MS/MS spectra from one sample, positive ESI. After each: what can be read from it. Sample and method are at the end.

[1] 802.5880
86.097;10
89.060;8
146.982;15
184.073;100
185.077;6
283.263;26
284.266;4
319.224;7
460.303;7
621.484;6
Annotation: Low-mass fragments fit 89.060 C4H9O2+, 86.097 C5H12N+. Formula: undetermined. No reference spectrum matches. Eluted at 494 s.

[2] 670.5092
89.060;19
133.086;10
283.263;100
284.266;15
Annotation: Likely CCCCCCCCCCCCCCCC(=O)OCCOCCOCCOCCOCCOCCOCCOCCOCCO or a close isomer (C34H68O11, [M+NH4]+). Confidence 0.73. Eluted at 496 s.
Candidates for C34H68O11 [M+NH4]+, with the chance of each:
- CCCCCCCCCCCCCCCC(=O)OCCOCCOCCOCCOCCOCCOCCOCCOCCO: 73%
- other: 27%
Peak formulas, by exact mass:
- 283.263 C18H35O2+
- 133.086 C6H13O3+
- 89.060 C4H9O2+

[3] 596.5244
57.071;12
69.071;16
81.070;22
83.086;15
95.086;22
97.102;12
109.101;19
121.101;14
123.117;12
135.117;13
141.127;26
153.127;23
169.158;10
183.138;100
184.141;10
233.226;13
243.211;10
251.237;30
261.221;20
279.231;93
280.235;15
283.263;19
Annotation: Tentative composition C36H70NO5+. Confidence 0.59. Eluted at 496 s.
Peak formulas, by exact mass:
- 283.263 C18H35O2+
- 261.221 C18H29O+
- 251.237 C17H31O+
- 243.211 C18H27+
- 233.226 C17H29+
- 183.138 C11H19O2+
- 169.158 C11H21O+
- 153.127 C10H17O+
- 141.127 C9H17O+
- 135.117 C10H15+
- 123.117 C9H15+
- 121.101 C9H13+
- 109.101 C8H13+
- 97.102 C7H13+
- 95.086 C7H11+
- 83.086 C6H11+
- 81.070 C6H9+
- 69.071 C5H9+
- 57.071 C4H9+

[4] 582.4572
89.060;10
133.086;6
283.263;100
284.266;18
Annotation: Likely CCCCCCCCCCCCCCCC(=O)OCCOCCOCCOCCOCCOCCOCCO or a close isomer (C30H60O9, [M+NH4]+). Confidence 0.74. Eluted at 496 s.
Candidates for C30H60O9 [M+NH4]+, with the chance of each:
- CCCCCCCCCCCCCCCC(=O)OCCOCCOCCOCCOCCOCCOCCO: 74%
- other: 26%
Peak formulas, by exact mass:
- 283.263 C18H35O2+
- 133.086 C6H13O3+
- 89.060 C4H9O2+

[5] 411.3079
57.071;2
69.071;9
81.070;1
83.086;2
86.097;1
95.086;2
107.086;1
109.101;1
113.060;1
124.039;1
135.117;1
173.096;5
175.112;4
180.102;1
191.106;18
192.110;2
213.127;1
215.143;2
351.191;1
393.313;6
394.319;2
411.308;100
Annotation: Low-mass fragments fit 173.096 C12H13O+, 135.117 C10H15+, 124.039 C6H6NO2+, 113.060 C6H9O2+, 109.101 C8H13+, 107.086 C8H11+, 95.086 C7H11+, 86.097 C5H12N+, 83.086 C6H11+, 81.070 C6H9+. Formula: undetermined. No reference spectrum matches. Eluted at 499 s.

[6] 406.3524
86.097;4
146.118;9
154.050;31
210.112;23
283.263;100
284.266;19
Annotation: Tentative composition C22H48NO5+. Some main peaks are unassigned, so the spectrum may be mixed. Eluted at 501 s.

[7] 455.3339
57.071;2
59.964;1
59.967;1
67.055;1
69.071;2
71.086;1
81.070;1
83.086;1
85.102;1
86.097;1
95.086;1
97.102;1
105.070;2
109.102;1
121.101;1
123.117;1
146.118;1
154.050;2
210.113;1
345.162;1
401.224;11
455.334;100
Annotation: Low-mass fragments fit 154.050 C7H8NO3+, 146.118 C7H16NO2+, 123.117 C9H15+, 121.101 C9H13+, 109.102 C8H13+, 105.070 C8H9+, 97.102 C7H13+, 95.086 C7H11+, 86.097 C5H12N+, 85.102 C6H13+, 83.086 C6H11+, 81.070 C6H9+, 71.086 C5H11+. Formula: undetermined. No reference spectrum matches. Eluted at 501 s.

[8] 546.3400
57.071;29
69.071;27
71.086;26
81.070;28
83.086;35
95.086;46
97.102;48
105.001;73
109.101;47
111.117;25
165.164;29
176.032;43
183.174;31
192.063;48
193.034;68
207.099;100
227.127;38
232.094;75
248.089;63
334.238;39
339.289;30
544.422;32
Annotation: Low-mass fragments fit 111.117 C8H15+, 109.101 C8H13+, 97.102 C7H13+, 95.086 C7H11+, 83.086 C6H11+, 81.070 C6H9+. Formula: undetermined. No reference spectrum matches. Eluted at 503 s.

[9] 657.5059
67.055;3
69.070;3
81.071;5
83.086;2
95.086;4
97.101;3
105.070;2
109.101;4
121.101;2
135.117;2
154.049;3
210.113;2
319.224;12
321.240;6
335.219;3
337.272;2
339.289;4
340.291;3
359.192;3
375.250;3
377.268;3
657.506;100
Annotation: Tentative composition C39H70NaO6+. Confidence 0.87. Eluted at 503 s.
Peak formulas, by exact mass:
- 657.506 C39H70NaO6+ (precursor)
- 377.268 C21H38NaO4+
- 339.289 C19H40NaO3+
- 337.272 C19H38NaO3+
- 321.240 C18H34NaO3+
- 135.117 C10H15+
- 121.101 C9H13+
- 109.101 C8H13+
- 105.070 C8H9+
- 97.101 C7H13+
- 95.086 C7H11+
- 83.086 C6H11+
- 81.071 C6H9+
- 69.070 C5H9+
- 67.055 C5H7+

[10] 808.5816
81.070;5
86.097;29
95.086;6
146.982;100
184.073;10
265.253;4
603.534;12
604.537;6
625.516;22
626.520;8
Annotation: C44H84NNaO8P+; most likely C44H84NO8P as [M+Na]+. No structure assigned. Confidence 0.82. Eluted at 505 s.
Peak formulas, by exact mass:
- 603.534 C37H72NaO4+
- 265.253 C18H33O+
- 146.982 C2H5NaO4P+
- 95.086 C7H11+
- 86.097 C5H12N+
- 81.070 C6H9+

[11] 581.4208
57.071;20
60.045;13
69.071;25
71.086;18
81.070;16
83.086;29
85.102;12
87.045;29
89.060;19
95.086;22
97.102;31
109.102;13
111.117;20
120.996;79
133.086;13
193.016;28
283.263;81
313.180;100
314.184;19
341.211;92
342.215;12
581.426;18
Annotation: C32H62NaO5S+; most likely C32H62O5S as [M+Na]+. No structure assigned. Class: Carboxylic acids and derivatives. This ion alone may not settle the call. Confidence 0.82. Eluted at 505 s.
Peak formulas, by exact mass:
- 581.426 C32H62NaO5S+ (precursor)
- 193.016 C6H9O5S+
- 120.996 C3H5O3S+
- 111.117 C8H15+
- 109.102 C8H13+
- 97.102 C7H13+
- 95.086 C7H11+
- 87.045 C4H7O2+
- 85.102 C6H13+
- 83.086 C6H11+
- 81.070 C6H9+
- 71.086 C5H11+
- 69.071 C5H9+
- 57.071 C4H9+

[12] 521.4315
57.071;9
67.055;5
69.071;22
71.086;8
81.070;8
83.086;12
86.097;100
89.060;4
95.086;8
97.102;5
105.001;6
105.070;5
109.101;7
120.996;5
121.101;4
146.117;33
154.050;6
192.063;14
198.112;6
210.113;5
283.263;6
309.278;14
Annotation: Low-mass fragments fit 146.117 C7H16NO2+, 109.101 C8H13+, 95.086 C7H11+, 86.097 C5H12N+, 83.086 C6H11+, 81.070 C6H9+. Often a marker: 86.097 (leucine or isoleucine immonium); isomers are possible. Formula candidates: C31H57N2O4+ 0.29. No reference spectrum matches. Eluted at 509 s.

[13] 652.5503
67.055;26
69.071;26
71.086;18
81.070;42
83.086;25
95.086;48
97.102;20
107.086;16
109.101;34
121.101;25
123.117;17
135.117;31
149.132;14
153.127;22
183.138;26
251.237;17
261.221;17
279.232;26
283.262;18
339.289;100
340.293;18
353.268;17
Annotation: Ion formula C39H74NO6+; adduct and structure open. Confidence 1.00. Eluted at 512 s.
Peak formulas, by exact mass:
- 279.232 C18H31O2+
- 251.237 C17H31O+
- 183.138 C11H19O2+
- 153.127 C10H17O+
- 149.132 C11H17+
- 135.117 C10H15+
- 123.117 C9H15+
- 121.101 C9H13+
- 109.101 C8H13+
- 107.086 C8H11+
- 97.102 C7H13+
- 95.086 C7H11+
- 83.086 C6H11+
- 81.070 C6H9+
- 71.086 C5H11+
- 69.071 C5H9+
- 67.055 C5H7+

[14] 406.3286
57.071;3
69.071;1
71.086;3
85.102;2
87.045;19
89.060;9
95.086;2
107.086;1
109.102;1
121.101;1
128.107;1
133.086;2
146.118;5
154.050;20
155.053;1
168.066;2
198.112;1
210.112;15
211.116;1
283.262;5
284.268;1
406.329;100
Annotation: C23H45NNaO3+; most likely C23H45NO3 as [M+Na]+. No structure assigned. This ion alone may not settle the call. Confidence 0.79. Eluted at 514 s.
Peak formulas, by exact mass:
- 406.329 C23H45NNaO3+ (precursor)
- 146.118 C7H16NO2+
- 128.107 C7H14NO+
- 121.101 C9H13+
- 109.102 C8H13+
- 107.086 C8H11+
- 95.086 C7H11+
- 87.045 C4H7O2+
- 85.102 C6H13+
- 71.086 C5H11+
- 69.071 C5H9+
- 57.071 C4H9+

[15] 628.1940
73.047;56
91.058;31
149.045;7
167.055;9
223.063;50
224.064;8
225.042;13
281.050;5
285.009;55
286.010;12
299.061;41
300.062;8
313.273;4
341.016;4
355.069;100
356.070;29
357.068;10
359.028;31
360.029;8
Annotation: Reads as siloxane background ion. Confidence 0.95. Eluted at 514 s.

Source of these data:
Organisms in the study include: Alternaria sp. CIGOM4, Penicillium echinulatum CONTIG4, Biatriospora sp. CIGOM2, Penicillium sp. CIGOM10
Mass spectrometer: Q Exactive Plus
Material: fungal solid rice culture extract
Extract: methanol-chloroform 1:1, defatted with hexane
Study: SELECTED DEEP SEA SEDIMENT FUNGI CIGOM 20211012
Repository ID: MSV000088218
